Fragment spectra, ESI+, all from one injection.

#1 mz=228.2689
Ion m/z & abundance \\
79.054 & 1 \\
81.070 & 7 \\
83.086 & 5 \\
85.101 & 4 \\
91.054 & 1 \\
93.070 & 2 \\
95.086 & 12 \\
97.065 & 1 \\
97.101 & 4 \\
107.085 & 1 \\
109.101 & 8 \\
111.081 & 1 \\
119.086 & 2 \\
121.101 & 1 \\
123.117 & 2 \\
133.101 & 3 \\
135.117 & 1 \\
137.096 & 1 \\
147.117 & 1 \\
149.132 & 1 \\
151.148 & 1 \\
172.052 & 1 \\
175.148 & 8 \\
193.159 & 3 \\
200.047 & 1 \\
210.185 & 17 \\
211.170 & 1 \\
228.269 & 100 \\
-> Best ion formula, uncertain: C15H34N+. The call may need more than this one scan. tR 607 s.

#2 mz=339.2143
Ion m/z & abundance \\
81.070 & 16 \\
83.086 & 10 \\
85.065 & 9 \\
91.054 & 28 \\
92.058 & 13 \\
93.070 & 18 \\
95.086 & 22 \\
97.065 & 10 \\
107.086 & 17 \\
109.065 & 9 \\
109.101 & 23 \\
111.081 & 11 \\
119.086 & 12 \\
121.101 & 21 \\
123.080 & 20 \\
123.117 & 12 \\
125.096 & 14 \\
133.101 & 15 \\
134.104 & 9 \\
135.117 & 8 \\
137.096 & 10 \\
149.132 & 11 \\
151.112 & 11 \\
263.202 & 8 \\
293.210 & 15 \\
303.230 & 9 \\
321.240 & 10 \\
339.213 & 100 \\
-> Low-mass fragments fit 149.132 C11H17+, 137.096 C9H13O+, 135.117 C10H15+, 133.101 C10H13+, 125.096 C8H13O+, 123.117 C9H15+, 119.086 C9H11+, 111.081 C7H11O+, 109.101 C8H13+, 109.065 C7H9O+, 107.086 C8H11+, 97.065 C6H9O+, 95.086 C7H11+, 93.070 C7H9+, 91.054 C7H7+, 85.065 C5H9O+, 83.086 C6H11+, 81.070 C6H9+. Commonly read as 91.054 (benzyl or tropylium), though other structures fit. tR 612 s.

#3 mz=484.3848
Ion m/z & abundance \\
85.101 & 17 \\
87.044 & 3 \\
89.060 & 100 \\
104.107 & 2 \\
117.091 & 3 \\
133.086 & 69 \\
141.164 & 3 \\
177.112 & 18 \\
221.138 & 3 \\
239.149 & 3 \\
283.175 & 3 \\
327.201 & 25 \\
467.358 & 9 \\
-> Tentatively CCCCCCCCCCOCCOCCOCCOCCOCCOCCOCCO or a related isomer (C24H50O8, [M+NH4]+). Likely class: Organooxygen compounds. tR 620 s.
Ranked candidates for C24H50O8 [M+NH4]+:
  CCCCCCCCCCOCCOCCOCCOCCOCCOCCOCCO: 65%
  not listed: 35%
Annotated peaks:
  85.101 C6H13+
  89.060 C4H9O2+
  133.086 C6H13O3+
  177.112 C8H17O4+
  327.201 C14H31O8+
  467.358 C24H51O8+ loss of NH3

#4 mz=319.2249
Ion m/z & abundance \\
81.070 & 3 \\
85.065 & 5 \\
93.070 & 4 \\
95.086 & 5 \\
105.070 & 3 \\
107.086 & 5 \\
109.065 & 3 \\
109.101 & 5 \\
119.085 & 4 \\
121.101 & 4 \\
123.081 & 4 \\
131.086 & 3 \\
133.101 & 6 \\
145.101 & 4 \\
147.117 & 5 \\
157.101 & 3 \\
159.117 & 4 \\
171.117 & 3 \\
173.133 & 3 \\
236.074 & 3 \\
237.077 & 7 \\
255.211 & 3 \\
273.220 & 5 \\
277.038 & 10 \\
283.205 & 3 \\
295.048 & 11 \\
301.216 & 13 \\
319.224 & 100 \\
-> Best ion formula, uncertain: C18H32NaO3+. This ion alone may not settle the call. tR 617 s.
Annotated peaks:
  81.070 C6H9+
  85.065 C5H9O+
  93.070 C7H9+
  95.086 C7H11+
  105.070 C8H9+
  107.086 C8H11+
  109.065 C7H9O+
  109.101 C8H13+
  119.085 C9H11+
  131.086 C10H11+
  133.101 C10H13+
  145.101 C11H13+
  147.117 C11H15+
  157.101 C12H13+
  159.117 C12H15+
  171.117 C13H15+
  173.133 C13H17+
  319.224 C18H32NaO3+ (precursor)

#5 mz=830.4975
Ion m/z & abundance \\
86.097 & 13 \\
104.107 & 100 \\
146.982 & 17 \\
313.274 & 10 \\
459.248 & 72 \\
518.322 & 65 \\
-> Low-mass fragments fit 104.107 C5H14NO+, 86.097 C5H12N+. Commonly read as 104.107 (choline), though other structures fit. tR 615 s.

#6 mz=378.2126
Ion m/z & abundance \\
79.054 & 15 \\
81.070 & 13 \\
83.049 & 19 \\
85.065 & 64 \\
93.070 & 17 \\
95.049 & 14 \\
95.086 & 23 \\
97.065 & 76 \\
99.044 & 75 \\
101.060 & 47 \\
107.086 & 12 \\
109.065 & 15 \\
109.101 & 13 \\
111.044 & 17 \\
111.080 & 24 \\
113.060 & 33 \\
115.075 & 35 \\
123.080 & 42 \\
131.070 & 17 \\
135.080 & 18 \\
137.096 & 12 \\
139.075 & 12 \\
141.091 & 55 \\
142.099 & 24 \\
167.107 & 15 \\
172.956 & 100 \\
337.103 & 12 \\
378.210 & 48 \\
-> The ion is C17H32NO8+. tR 596 s.
Ranked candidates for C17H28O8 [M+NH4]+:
  C(OCC(COCC1CO1)(COCC1CO1)COCC1CO1)C1CO1: 25%
  not listed: 75%
Annotated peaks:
  79.054 C6H7+
  81.070 C6H9+
  83.049 C5H7O+
  85.065 C5H9O+
  93.070 C7H9+
  95.049 C6H7O+
  95.086 C7H11+
  97.065 C6H9O+
  99.044 C5H7O2+
  101.060 C5H9O2+
  107.086 C8H11+
  109.065 C7H9O+
  109.101 C8H13+
  111.044 C6H7O2+
  111.080 C7H11O+
  113.060 C6H9O2+
  115.075 C6H11O2+
  131.070 C6H11O3+
  135.080 C9H11O+
  137.096 C9H13O+
  139.075 C8H11O2+
  141.091 C8H13O2+
  167.107 C10H15O2+
  378.210 C17H32NO8+ (precursor)

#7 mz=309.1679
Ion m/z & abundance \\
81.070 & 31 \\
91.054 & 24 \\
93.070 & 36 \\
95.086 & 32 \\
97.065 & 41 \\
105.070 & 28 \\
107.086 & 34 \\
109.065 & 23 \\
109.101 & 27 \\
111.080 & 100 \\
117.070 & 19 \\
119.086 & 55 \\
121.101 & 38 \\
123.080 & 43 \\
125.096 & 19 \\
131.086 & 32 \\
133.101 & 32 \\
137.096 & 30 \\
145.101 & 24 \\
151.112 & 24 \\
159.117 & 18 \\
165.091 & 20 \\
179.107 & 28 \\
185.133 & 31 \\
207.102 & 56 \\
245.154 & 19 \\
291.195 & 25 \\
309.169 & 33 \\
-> Best ion formula, uncertain: C15H26NaO5+. This ion alone may not settle the call. tR 588 s.
Annotated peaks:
  81.070 C6H9+
  91.054 C7H7+
  93.070 C7H9+
  95.086 C7H11+
  97.065 C6H9O+
  105.070 C8H9+
  107.086 C8H11+
  109.065 C7H9O+
  109.101 C8H13+
  111.080 C7H11O+
  117.070 C9H9+
  119.086 C9H11+
  125.096 C8H13O+
  131.086 C10H11+
  133.101 C10H13+
  137.096 C9H13O+
  145.101 C11H13+
  151.112 C10H15O+
  159.117 C12H15+
  165.091 C10H13O2+
  179.107 C11H15O2+
  185.133 C14H17+
  207.102 C12H15O3+
  309.169 C15H26NaO5+ (precursor)

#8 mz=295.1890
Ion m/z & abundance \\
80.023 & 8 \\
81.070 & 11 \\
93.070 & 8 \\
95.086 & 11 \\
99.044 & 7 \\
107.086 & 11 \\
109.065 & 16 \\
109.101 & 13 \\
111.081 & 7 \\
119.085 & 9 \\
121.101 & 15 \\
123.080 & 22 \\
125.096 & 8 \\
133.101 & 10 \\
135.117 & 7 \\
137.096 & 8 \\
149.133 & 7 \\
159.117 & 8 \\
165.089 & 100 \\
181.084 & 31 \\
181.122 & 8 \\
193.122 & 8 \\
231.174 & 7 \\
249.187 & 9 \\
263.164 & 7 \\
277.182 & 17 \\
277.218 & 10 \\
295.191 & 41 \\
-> Best ion formula, uncertain: C15H28NaO4+. This ion alone may not settle the call. tR 592 s.
Annotated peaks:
  81.070 C6H9+
  93.070 C7H9+
  95.086 C7H11+
  99.044 C5H7O2+
  107.086 C8H11+
  109.065 C7H9O+
  109.101 C8H13+
  111.081 C7H11O+
  119.085 C9H11+
  125.096 C8H13O+
  133.101 C10H13+
  135.117 C10H15+
  137.096 C9H13O+
  149.133 C11H17+
  159.117 C12H15+
  165.089 C8H14NaO2+
  181.084 C8H14NaO3+
  181.122 C11H17O2+
  193.122 C12H17O2+
  295.191 C15H28NaO4+ (precursor)

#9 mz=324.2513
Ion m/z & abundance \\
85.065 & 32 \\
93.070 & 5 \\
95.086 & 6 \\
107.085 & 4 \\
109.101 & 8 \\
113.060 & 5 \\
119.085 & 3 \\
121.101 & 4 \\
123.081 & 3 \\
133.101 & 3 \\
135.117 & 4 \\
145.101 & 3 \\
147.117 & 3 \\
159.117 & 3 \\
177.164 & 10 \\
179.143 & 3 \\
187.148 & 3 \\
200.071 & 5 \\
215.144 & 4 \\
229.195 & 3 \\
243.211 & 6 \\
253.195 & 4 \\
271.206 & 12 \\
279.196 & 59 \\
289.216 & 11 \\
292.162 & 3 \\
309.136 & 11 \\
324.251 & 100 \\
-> Low-mass fragments fit 135.117 C10H15+, 113.060 C6H9O2+, 109.101 C8H13+, 107.085 C8H11+, 95.086 C7H11+, 93.070 C7H9+, 85.065 C5H9O+. tR 611 s.

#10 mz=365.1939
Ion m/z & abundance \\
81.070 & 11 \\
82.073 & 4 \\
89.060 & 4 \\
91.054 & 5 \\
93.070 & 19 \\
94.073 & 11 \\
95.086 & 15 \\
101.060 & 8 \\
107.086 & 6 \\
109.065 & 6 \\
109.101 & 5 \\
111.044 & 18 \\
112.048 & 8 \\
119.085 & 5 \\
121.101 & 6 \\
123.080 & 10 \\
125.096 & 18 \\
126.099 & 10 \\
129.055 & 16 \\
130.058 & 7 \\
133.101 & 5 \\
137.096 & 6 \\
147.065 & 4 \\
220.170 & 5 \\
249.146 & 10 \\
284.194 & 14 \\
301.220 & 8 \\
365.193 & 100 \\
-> Best ion formula, uncertain: C18H30NaO6+. This ion alone may not settle the call. tR 598 s.
Annotated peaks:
  81.070 C6H9+
  89.060 C4H9O2+
  91.054 C7H7+
  93.070 C7H9+
  95.086 C7H11+
  101.060 C5H9O2+
  107.086 C8H11+
  109.065 C7H9O+
  109.101 C8H13+
  111.044 C6H7O2+
  119.085 C9H11+
  125.096 C8H13O+
  129.055 C6H9O3+
  133.101 C10H13+
  137.096 C9H13O+
  147.065 C6H11O4+
  249.146 C13H22NaO3+
  365.193 C18H30NaO6+ (precursor)

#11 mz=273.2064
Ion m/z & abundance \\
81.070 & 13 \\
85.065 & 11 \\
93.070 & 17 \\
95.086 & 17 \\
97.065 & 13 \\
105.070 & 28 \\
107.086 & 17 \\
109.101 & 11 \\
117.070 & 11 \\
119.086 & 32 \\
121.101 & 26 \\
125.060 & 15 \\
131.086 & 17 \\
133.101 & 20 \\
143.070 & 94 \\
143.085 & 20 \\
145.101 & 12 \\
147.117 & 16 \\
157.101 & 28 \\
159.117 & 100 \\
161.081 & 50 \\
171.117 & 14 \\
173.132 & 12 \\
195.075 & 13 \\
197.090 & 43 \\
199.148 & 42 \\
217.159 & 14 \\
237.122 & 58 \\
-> Best ion formula, uncertain: C15H29O4+. tR 618 s.
Annotated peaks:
  81.070 C6H9+
  85.065 C5H9O+
  93.070 C7H9+
  95.086 C7H11+
  97.065 C6H9O+
  105.070 C8H9+
  107.086 C8H11+
  109.101 C8H13+
  117.070 C9H9+
  119.086 C9H11+
  125.060 C7H9O2+
  131.086 C10H11+
  133.101 C10H13+
  143.070 C7H11O3+
  143.085 C11H11+
  145.101 C11H13+
  147.117 C11H15+
  157.101 C12H13+
  159.117 C12H15+
  161.081 C7H13O4+
  171.117 C13H15+
  173.132 C13H17+

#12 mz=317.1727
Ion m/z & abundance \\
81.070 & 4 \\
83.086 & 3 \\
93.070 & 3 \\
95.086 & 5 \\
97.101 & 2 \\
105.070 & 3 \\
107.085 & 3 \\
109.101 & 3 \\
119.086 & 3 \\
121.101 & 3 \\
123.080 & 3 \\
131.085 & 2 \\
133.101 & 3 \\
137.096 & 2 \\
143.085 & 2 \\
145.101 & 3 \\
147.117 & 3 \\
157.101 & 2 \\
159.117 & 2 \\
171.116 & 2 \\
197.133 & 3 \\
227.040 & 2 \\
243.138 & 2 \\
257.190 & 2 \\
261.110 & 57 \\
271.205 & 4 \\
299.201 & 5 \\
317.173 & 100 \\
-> Ion C17H26NaO4+, likely [M+Na]+ of C17H26O4; structure open. tR 596 s.
Annotated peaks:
  81.070 C6H9+
  83.086 C6H11+
  93.070 C7H9+
  95.086 C7H11+
  105.070 C8H9+
  107.085 C8H11+
  109.101 C8H13+
  119.086 C9H11+
  133.101 C10H13+
  145.101 C11H13+
  147.117 C11H15+
  159.117 C12H15+
  197.133 C15H17+
  261.110 C13H18NaO4+ loss of C4H8
  317.173 C17H26NaO4+ (precursor)

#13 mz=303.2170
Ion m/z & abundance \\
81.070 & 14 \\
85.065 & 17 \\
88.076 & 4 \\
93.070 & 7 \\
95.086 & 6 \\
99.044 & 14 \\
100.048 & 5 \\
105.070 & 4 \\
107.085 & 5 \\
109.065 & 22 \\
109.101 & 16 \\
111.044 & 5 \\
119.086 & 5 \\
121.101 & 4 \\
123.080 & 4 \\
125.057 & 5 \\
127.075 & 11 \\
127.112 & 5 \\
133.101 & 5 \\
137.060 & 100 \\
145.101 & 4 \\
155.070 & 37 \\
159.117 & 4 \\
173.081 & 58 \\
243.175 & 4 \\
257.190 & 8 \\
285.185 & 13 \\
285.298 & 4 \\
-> Best ion formula, uncertain: C16H31O5+. tR 588 s.
Annotated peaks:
  81.070 C6H9+
  85.065 C5H9O+
  93.070 C7H9+
  95.086 C7H11+
  99.044 C5H7O2+
  105.070 C8H9+
  107.085 C8H11+
  109.065 C7H9O+
  109.101 C8H13+
  111.044 C6H7O2+
  119.086 C9H11+
  127.075 C7H11O2+
  127.112 C8H15O+
  133.101 C10H13+
  137.060 C8H9O2+
  155.070 C8H11O3+
  173.081 C8H13O4+

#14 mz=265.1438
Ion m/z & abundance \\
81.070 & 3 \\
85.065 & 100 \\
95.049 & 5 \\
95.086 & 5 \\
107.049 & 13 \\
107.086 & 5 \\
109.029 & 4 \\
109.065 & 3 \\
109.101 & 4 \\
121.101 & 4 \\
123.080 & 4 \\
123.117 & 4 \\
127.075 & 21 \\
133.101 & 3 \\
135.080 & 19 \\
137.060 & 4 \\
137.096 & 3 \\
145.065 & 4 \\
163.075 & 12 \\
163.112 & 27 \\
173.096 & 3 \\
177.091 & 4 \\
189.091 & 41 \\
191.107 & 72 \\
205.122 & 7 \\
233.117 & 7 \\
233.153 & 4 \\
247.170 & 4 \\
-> Ion C15H21O4+, likely [M+H]+ of C15H20O4; structure open. tR 601 s.
Annotated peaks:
  85.065 C5H9O+
  95.049 C6H7O+
  95.086 C7H11+
  107.049 C7H7O+
  107.086 C8H11+
  109.101 C8H13+
  127.075 C7H11O2+
  135.080 C9H11O+
  137.060 C8H9O2+
  163.075 C10H11O2+
  163.112 C11H15O+
  189.091 C12H13O2+ loss of C3H8O2
  191.107 C12H15O2+ loss of C3H6O2
  205.122 C13H17O2+ loss of C2H4O2
  233.117 C14H17O3+ loss of CH4O

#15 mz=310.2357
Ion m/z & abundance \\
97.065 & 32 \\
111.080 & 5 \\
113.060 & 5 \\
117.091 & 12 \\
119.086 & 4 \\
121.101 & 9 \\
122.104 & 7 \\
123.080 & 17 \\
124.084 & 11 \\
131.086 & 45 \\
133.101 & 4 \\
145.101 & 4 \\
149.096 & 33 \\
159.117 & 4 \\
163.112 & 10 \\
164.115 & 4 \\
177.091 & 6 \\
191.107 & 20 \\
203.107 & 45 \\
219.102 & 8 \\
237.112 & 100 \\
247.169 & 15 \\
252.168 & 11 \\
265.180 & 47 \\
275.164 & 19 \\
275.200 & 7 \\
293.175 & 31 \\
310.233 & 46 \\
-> Low-mass fragments fit 163.112 C11H15O+, 117.091 C6H13O2+, 97.065 C6H9O+. tR 591 s.

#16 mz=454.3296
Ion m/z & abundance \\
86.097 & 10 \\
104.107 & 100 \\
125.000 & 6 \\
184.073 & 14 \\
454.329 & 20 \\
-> Likely the lipid LPC O-14:0 (C22H48NO6P, [M+H]+). tR 590 s.
Annotated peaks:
  86.097 C5H12N+
  104.107 C5H14NO+
  125.000 C2H6O4P+
  184.073 C5H15NO4P+
  454.329 C22H49NO6P+ (precursor)

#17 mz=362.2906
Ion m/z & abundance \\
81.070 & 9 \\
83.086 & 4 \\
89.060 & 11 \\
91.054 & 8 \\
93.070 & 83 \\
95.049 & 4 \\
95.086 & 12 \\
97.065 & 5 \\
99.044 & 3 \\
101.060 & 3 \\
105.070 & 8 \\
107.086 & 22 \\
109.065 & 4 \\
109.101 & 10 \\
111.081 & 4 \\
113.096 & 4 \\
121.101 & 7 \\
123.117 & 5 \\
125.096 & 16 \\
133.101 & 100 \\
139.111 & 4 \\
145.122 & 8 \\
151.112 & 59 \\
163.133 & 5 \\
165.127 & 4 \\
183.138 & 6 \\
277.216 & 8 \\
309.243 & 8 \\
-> Ion C19H40NO5+, likely [M+NH4]+ of C19H36O5; structure open. tR 605 s.
Annotated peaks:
  81.070 C6H9+
  91.054 C7H7+
  93.070 C7H9+
  95.049 C6H7O+
  95.086 C7H11+
  97.065 C6H9O+
  105.070 C8H9+
  107.086 C8H11+
  109.101 C8H13+
  111.081 C7H11O+
  113.096 C7H13O+
  123.117 C9H15+
  125.096 C8H13O+
  133.101 C10H13+
  139.111 C9H15O+
  145.122 C8H17O2+
  151.112 C10H15O+
  163.133 C8H19O3+
  165.127 C11H17O+
  183.138 C11H19O2+
  277.216 C18H29O2+ loss of CH11NO3
  309.243 C19H33O3+ loss of 2 H2O + NH3

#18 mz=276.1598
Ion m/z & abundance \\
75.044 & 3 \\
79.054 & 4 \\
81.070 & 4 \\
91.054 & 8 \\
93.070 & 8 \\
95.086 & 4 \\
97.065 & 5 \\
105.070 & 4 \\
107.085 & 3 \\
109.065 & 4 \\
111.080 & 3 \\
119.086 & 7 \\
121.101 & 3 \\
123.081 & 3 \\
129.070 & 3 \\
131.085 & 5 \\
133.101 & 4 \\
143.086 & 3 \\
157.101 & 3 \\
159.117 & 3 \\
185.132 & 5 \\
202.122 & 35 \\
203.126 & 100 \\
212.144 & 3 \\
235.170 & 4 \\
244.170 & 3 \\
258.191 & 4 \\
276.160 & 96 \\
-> Ion C16H22NO3+, likely [M+H]+ of C16H21NO3; structure open. tR 610 s.

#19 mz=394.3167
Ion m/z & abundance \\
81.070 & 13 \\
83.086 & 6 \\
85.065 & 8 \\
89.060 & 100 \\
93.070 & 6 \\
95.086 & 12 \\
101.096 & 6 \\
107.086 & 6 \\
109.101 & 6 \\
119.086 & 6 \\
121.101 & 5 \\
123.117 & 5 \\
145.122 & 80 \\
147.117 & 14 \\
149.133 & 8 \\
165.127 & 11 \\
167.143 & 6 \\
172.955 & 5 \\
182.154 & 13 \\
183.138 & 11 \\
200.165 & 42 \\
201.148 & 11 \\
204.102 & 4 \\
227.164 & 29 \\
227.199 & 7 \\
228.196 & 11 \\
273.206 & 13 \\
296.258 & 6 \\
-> Tentative formulas, best first: C20H44NO6+ 0.51. If right, neutral C20H40O6, [M+NH4]+. Under C20H44NO6+: peaks explained: 296.258 C18H34NO2+, 201.148 C11H21O3+, 200.165 C11H22NO2+, 183.138 C11H19O2+, 182.154 C11H20NO+, 167.143 C11H19O+, 165.127 C11H17O+, 149.133 C11H17+, 147.117 C11H15+, 145.122 C8H17O2+, 123.117 C9H15+, 119.086 C9H11+, 109.101 C8H13+, 107.086 C8H11+, 101.096 C6H13O+, 95.086 C7H11+, 93.070 C7H9+, 89.060 C4H9O2+, 85.065 C5H9O+, 83.086 C6H11+, 81.070 C6H9+. tR 613 s.

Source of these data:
Source given for the study: environmental samples
MS platform: Q Exactive
Preparation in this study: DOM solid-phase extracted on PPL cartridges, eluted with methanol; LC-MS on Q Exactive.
Setting: water depth 900 m
Extract: PPL solid-phase extraction, methanol
Material: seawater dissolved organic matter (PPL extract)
Title: DOM - Patagonia Fjord
Tags: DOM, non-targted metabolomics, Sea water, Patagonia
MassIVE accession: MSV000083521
